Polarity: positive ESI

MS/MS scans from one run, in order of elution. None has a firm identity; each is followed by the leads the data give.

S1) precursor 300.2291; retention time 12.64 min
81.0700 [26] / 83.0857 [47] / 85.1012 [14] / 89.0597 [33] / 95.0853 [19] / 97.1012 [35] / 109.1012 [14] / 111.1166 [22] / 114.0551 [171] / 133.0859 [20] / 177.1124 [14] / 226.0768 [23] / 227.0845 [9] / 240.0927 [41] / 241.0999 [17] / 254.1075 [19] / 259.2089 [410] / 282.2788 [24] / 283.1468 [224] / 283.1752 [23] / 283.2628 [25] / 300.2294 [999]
Ion formula C18H31NNaO+; adduct and structure open. Another ion of the same compound would help confirm this.

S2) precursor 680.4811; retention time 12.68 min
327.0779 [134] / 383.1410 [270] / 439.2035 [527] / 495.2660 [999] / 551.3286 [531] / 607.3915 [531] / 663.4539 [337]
[M+NH4]+ of C42H63O4P, probably Tris(2,4-di-tert-butylphenyl)phosphate, CC(C)(C)c1ccc(OP(=O)(Oc2ccc(C(C)(C)C)cc2C(C)(C)C)Oc2ccc(C(C)(C)C)cc2C(C)(C)C)c(C(C)(C)C)c1. Likely class: Organic phosphoric acids and derivatives. (p = 0.84).
Assigned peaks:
  327.0779 C18H16O4P+
  383.1410 C22H24O4P+
  439.2035 C26H32O4P+
  495.2660 C30H40O4P+
  551.3286 C34H48O4P+
  607.3915 C38H56O4P+ (C4H11N lost)
  663.4539 C42H64O4P+ (NH3 lost)
Chance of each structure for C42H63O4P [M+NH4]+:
  Tris(2,4-di-tert-butylphenyl)phosphate, CC(C)(C)c1ccc(OP(=O)(Oc2ccc(C(C)(C)C)cc2C(C)(C)C)Oc2ccc(C(C)(C)C)cc2C(C)(C)C)c(C(C)(C)C)c1 84%
  not listed 16%

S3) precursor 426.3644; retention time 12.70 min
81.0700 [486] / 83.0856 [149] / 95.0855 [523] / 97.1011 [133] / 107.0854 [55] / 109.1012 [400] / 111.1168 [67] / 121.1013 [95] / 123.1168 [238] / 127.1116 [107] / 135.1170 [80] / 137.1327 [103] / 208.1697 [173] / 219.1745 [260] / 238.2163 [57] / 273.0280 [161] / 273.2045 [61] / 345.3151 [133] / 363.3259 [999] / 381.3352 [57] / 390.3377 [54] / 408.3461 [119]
Fragments with one fitting formula: 137.1327 C10H17+, 135.1170 C10H15+, 123.1168 C9H15+, 121.1013 C9H13+, 111.1168 C8H15+, 109.1012 C8H13+, 107.0854 C8H11+, 97.1011 C7H13+, 95.0855 C7H11+, 83.0856 C6H11+, 81.0700 C6H9+.

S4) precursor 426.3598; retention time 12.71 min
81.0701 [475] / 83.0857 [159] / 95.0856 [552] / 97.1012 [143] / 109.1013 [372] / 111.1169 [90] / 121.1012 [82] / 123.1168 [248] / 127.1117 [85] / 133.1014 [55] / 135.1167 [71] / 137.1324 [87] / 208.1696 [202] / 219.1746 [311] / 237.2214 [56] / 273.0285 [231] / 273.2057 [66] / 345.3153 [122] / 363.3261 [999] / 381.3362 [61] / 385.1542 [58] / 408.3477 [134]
Tentative formulas, best first: C25H48NO4+ (score 0.84, explains 92%). If right, neutral C25H47NO4, [M+H]+. Under C25H48NO4+: fragments: 408.3477 C25H46NO3+, 381.3362 C24H45O3+, 363.3261 C24H43O2+, 345.3153 C24H41O+, 273.2057 C15H29O4+, 237.2214 C16H29O+, 219.1746 C15H23O+, 208.1696 C13H22NO+, 137.1324 C10H17+, 135.1167 C10H15+, 133.1014 C10H13+, 127.1117 C8H15O+, 123.1168 C9H15+, 121.1012 C9H13+, 111.1169 C8H15+, 109.1013 C8H13+, 97.1012 C7H13+, 95.0856 C7H11+, 83.0857 C6H11+, 81.0701 C6H9+. Neutral losses: H2O to 408.3477.

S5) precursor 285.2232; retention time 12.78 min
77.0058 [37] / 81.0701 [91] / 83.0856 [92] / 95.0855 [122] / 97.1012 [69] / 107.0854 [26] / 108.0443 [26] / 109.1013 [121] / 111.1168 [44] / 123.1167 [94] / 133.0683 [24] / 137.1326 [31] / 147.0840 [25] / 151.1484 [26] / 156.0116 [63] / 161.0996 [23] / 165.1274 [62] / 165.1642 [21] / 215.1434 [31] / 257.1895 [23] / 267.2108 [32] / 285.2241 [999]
Likely formula C17H32OS ([M+H]+, ion C17H33OS+). (p = 0.88).
Assigned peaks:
  77.0058 C2H5OS+
  81.0701 C6H9+
  83.0856 C6H11+
  95.0855 C7H11+
  97.1012 C7H13+
  107.0854 C8H11+
  109.1013 C8H13+
  111.1168 C8H15+
  123.1167 C9H15+
  133.0683 C6H13OS+
  137.1326 C10H17+
  147.0840 C7H15OS+
  151.1484 C11H19+
  161.0996 C8H17OS+
  165.1274 C11H17O+
  165.1642 C12H21+
  285.2241 precursor

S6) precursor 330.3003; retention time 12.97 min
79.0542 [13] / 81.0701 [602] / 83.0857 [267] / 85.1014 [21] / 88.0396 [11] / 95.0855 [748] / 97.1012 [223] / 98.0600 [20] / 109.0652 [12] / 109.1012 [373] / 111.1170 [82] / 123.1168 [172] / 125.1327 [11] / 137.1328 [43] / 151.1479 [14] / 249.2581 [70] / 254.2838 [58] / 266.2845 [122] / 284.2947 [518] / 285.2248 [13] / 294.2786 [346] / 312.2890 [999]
Tentatively N-[(2S,3R)-1,3-dihydroxyoctadecan-2-yl]formamide, CCCCCCCCCCCCCCCC(O)C(CO)NC=O or a related isomer (C19H39NO3, [M+H]+). (p = 0.50).
Assigned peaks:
  81.0701 C6H9+
  83.0857 C6H11+
  95.0855 C7H11+
  97.1012 C7H13+
  109.1012 C8H13+
  111.1170 C8H15+
  123.1168 C9H15+
  137.1328 C10H17+
  249.2581 C18H33+ (CH7NO3 lost)
  254.2838 C17H36N+ (C2H4O3 lost)
  266.2845 C18H36N+ (CH2O2 + H2O lost)
  284.2947 C18H38NO+ (CH2O2 lost)
  294.2786 C19H36NO+ (2 H2O lost)
  312.2890 C19H38NO2+ (H2O lost)
Chance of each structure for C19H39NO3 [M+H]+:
  N-[(2S,3R)-1,3-dihydroxyoctadecan-2-yl]formamide, CCCCCCCCCCCCCCCC(O)C(CO)NC=O 26%
  not listed 74%

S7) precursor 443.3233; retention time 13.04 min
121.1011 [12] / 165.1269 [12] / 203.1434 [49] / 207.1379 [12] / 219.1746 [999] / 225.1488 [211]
Tentative formulas, best first: C22H43N4O5+ (score 0.47, explains 100%).

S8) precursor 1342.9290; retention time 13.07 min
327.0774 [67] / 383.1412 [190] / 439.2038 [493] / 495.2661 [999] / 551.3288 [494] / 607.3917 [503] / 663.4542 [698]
Ion formula C84H130NO8P2+; adduct and structure open. Another ion of the same compound would help confirm this. Some main peaks are unassigned, so the spectrum may be mixed.
